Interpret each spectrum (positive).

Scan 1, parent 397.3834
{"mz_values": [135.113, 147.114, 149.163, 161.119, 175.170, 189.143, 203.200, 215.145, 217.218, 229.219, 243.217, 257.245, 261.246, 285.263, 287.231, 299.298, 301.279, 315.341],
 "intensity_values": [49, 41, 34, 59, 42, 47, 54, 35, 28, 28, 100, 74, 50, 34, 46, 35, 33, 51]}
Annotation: Tentative composition C29H49+. A better scan would help confirm this. Much of the strong signal is not assigned to this ion. RT 29.2 min.

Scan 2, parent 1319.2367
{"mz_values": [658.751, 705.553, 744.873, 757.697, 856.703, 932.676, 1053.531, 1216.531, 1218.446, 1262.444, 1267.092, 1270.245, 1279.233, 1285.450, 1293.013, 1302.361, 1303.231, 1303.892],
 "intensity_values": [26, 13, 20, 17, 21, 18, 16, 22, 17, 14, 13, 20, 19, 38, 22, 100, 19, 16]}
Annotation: Tentative composition C90H160NO4+. Another ion of the same compound would help confirm this. RT 29.3 min.

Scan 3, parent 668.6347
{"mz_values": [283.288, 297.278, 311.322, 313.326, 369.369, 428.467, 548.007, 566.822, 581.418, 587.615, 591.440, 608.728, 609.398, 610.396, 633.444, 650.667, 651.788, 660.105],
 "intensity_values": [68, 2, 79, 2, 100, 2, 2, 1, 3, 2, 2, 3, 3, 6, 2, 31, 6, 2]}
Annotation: Tentative composition C45H82NO2+. A better scan would help confirm this. RT 29.3 min.

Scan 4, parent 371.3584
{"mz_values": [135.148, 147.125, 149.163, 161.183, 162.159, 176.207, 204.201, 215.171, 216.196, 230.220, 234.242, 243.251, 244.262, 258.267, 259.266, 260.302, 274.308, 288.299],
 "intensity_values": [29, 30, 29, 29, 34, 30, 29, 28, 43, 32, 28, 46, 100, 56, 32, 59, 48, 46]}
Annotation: By mass alone: 147.125 C5H15N4O+. RT 29.3 min.

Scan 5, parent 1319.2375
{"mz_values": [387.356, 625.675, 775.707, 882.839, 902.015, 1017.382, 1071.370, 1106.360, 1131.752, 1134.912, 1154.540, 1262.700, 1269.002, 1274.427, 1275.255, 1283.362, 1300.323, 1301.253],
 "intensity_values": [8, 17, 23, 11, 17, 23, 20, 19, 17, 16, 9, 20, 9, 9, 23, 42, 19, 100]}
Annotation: Tentative composition C90H160NO4+. Another ion of the same compound would help confirm this. RT 29.3 min.

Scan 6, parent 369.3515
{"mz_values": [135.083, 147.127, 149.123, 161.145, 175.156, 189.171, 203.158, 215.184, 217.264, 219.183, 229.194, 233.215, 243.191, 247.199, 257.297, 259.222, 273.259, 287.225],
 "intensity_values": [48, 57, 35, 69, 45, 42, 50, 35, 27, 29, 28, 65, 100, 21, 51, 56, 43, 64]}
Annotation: Tentative composition C27H45+. A better scan would help confirm this. Much of the strong signal is not assigned to this ion. RT 28.8 min.

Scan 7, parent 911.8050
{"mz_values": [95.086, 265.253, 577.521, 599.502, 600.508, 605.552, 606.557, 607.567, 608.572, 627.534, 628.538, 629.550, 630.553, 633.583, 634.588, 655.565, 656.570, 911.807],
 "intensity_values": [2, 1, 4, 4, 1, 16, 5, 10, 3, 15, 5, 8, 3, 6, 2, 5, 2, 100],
 "annotation": ["C7H11+", "C18H33O+", "C37H69O4+", "C37H68NaO4+", "", "C39H73O4+", "", "", "", "C39H72NaO4+", "", "", "", "C41H77O4+", "", "C41H76NaO4+", "", "C57H108NaO6+ precursor"]}
Annotation: C57H108NaO6+; most likely C57H108O6 as [M+Na]+. No structure assigned. Likely class: Glycerolipids. RT 29.5 min.

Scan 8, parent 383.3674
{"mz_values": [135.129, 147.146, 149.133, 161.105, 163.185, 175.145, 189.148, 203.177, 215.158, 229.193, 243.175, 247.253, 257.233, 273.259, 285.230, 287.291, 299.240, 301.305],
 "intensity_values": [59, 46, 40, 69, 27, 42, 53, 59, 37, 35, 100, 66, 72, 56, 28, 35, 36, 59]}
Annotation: Composition C28H47+; not identified further. A better scan would help confirm this. Much of the strong signal is not assigned to this ion. RT 28.8 min.

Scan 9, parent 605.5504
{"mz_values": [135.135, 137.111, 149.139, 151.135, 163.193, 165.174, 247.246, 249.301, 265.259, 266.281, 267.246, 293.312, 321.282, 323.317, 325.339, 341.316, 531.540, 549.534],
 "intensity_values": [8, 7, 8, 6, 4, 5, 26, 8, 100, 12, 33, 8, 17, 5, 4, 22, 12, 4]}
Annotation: Tentative composition C39H73O4+. RT 28.8 min.

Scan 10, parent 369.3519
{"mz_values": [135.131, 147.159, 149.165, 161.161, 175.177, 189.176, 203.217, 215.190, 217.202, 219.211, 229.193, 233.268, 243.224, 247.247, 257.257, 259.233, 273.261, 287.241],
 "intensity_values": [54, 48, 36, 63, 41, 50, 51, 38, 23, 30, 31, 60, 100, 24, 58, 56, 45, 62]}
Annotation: Composition C27H45+; not identified further. A better scan would help confirm this. Much of the strong signal is not assigned to this ion. RT 29.2 min.

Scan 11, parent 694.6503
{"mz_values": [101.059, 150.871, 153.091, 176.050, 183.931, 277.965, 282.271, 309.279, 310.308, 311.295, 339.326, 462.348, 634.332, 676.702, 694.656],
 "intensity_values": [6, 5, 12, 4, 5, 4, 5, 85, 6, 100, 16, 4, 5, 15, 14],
 "annotation": ["C5H9O2+", "", "C9H13O2+", "", "", "", "", "C20H37O2+", "", "C20H39O2+", "C22H43O2+", "", "", "", "C47H84NO2+ precursor"]}
Annotation: Tentative composition C47H84NO2+. RT 29.1 min.
Structure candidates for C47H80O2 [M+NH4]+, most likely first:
CCC=CCC=CCC=CCCCCCCCC(=O)OC1CCC2(C)C(CCC3C2CCC2(C)C(C(C)CCC(CC)C(C)C)CCC32)C1 0.30
CCCCCCCCCC=CCCCCCCCC(=O)OC1CCC2(C)C(=CCC3C2CCC2(C)C(C(C)C=CC(C)C(C)C)CCC32)C1 0.03
not listed 0.67

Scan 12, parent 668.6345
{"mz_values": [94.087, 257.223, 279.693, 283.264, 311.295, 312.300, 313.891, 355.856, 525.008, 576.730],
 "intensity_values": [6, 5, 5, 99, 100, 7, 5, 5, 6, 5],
 "annotation": ["", "", "", "C18H35O2+", "C20H39O2+", "", "", "", "", ""]}
Annotation: Tentative composition C45H82NO2+. RT 29.4 min.
Structure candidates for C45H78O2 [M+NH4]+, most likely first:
CCCCCC=CCC=CCCCCCCCC(=O)OC1CCC2(C)C(CCC3C2CCC2(C)C(C(C)CCCC(C)C)CCC32)C1 0.28
CCCCCCC=CCCCCCCCC(=O)OC1CCC2(C)C(=CCC3C2CCC2(C)C(C(C)CCC(CC)C(C)C)CCC32)C1 0.11
CCCCCCCCCCCCCCCCC(=O)OC1CCC2(C)C(=CCC3C2CCC2(C)C(C(C)C=CC(C)C(C)C)CCC32)C1 0.06
not listed 0.55

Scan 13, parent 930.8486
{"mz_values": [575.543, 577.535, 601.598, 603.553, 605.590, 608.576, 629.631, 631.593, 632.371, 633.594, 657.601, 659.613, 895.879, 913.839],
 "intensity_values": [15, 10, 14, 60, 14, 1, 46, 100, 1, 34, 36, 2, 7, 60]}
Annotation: Tentative composition C59H112NO6+. A better scan would help confirm this. RT 28.8 min.

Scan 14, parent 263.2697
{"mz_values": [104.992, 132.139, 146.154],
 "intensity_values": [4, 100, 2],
 "annotation": ["", "C7H18NO+", ""]}
Annotation: Tentative composition C14H35N2O2+. RT 29.1 min.

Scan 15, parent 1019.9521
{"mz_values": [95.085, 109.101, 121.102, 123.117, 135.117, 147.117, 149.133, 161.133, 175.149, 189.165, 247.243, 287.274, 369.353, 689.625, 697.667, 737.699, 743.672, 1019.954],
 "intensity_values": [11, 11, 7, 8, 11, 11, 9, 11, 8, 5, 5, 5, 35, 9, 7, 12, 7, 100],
 "annotation": ["C7H11+", "C8H13+", "C9H13+", "C9H15+", "C10H15+", "C11H15+", "C11H17+", "C12H17+", "C13H19+", "C14H21+", "C18H31+", "C21H35+", "C27H45+", "C48H81O2+", "C51H85+", "C54H89+", "C52H87O2+", "C72H123O2+ precursor"]}
Annotation: [M+H]+ of C72H122O2; a weak lead is CC(C)CCCC(C)C1CCC2C3CC=C4CC(CCCCCCCCC=CCCCCCCCC(=O)OC5CCC6(C)C(=CCC7C6CCC6(C)C(C(C)CCCC(C)C)CCC76)C5)CCC4(C)C3CCC12C or something close to it. RT 29.3 min.
Structure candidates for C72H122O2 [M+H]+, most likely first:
CC(C)CCCC(C)C1CCC2C3CC=C4CC(CCCCCCCCC=CCCCCCCCC(=O)OC5CCC6(C)C(=CCC7C6CCC6(C)C(C(C)CCCC(C)C)CCC76)C5)CCC4(C)C3CCC12C 0.40
not listed 0.60

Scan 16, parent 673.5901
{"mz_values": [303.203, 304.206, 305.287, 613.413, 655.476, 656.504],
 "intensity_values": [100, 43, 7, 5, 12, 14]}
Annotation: Composition C45H78NaO2+; not identified further. A better scan would help confirm this. RT 29.0 min.

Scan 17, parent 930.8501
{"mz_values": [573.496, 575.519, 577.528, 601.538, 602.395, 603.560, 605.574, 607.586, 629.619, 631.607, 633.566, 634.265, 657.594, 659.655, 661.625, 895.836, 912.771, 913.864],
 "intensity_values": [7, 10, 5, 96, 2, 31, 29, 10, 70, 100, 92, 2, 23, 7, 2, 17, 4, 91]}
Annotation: Tentative composition C59H112NO6+. RT 28.9 min.

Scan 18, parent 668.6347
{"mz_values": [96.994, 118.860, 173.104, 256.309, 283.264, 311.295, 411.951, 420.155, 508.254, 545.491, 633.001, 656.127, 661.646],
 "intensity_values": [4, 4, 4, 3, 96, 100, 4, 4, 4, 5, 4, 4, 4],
 "annotation": ["", "", "", "", "C18H35O2+", "C20H39O2+", "", "", "", "", "", "", ""]}
Annotation: [M+NH4]+ of CE 18:1, C45H78O2. A better scan would help confirm this. RT 29.2 min.

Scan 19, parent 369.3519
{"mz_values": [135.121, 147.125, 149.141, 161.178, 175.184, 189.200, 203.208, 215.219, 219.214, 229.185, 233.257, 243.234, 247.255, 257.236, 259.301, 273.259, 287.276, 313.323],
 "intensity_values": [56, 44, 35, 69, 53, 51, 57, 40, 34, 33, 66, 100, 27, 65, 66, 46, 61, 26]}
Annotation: Tentative composition C27H45+. A better scan would help confirm this. Much of the strong signal is not assigned to this ion. RT 29.5 min.

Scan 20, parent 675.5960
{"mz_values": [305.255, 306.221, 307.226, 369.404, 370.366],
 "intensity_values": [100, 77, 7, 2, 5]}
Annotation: Tentative composition C45H78NaO2+. The selected precursor is its M+2 isotope peak. RT 29.4 min.

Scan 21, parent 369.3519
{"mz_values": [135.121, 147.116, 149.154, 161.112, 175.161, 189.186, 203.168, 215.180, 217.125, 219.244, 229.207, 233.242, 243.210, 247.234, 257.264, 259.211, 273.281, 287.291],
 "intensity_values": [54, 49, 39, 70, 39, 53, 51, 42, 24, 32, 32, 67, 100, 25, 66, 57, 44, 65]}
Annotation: Tentative composition C27H45+. A better scan would help confirm this. Much of the strong signal is not assigned to this ion. RT 29.0 min.

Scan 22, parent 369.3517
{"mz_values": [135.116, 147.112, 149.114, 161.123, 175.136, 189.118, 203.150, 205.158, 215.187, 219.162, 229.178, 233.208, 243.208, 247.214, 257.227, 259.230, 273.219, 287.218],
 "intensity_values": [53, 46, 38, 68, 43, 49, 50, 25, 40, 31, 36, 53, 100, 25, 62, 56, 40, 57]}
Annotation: Tentative composition C27H45+. A better scan would help confirm this. Much of the strong signal is not assigned to this ion. RT 29.3 min.

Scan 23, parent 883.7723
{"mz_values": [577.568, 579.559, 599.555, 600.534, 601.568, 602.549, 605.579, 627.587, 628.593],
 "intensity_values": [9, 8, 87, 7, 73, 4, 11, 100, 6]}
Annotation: Composition C55H104NaO6+; not identified further. A better scan would help confirm this. RT 28.9 min.

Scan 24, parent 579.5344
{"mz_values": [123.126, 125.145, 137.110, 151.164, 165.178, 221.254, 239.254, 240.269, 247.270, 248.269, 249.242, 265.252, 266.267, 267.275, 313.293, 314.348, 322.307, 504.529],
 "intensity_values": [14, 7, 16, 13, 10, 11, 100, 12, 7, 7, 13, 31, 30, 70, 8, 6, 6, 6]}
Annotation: Composition C37H71O4+; not identified further. A better scan would help confirm this. RT 28.8 min.

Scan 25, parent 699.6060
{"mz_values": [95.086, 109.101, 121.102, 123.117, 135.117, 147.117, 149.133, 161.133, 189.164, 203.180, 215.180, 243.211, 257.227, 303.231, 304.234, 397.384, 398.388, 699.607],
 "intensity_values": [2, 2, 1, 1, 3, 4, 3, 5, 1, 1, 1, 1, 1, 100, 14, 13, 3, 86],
 "annotation": ["", "", "", "", "", "C11H15+", "", "C12H17+", "", "", "", "", "", "C18H32NaO2+", "", "C29H49+", "", "C47H80NaO2+ precursor"]}
Annotation: [M+Na]+ of C47H80O2; probably SE 29:1/18:2, CCCCCC=CCC=CCCCCCCCC(=O)OC1CCC2(C)C(=CCC3C2CCC2(C)C(C(C)CCC(CC)C(C)C)CCC32)C1 or a near isomer. Likely class: Steroids and steroid derivatives. RT 29.0 min.
Structure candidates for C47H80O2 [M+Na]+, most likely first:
SE 29:1/18:2, CCCCCC=CCC=CCCCCCCCC(=O)OC1CCC2(C)C(=CCC3C2CCC2(C)C(C(C)CCC(CC)C(C)C)CCC32)C1 0.78
not listed 0.22

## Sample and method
Source: Homo sapiens
MS platform: LTQ Velos ETD
Study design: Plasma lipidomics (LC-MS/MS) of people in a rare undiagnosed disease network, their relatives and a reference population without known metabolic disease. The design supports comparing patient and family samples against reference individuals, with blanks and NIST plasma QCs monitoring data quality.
Material: blood plasma
Clinical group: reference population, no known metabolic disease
Method: LC-MS/MS lipidomics positive mode
Data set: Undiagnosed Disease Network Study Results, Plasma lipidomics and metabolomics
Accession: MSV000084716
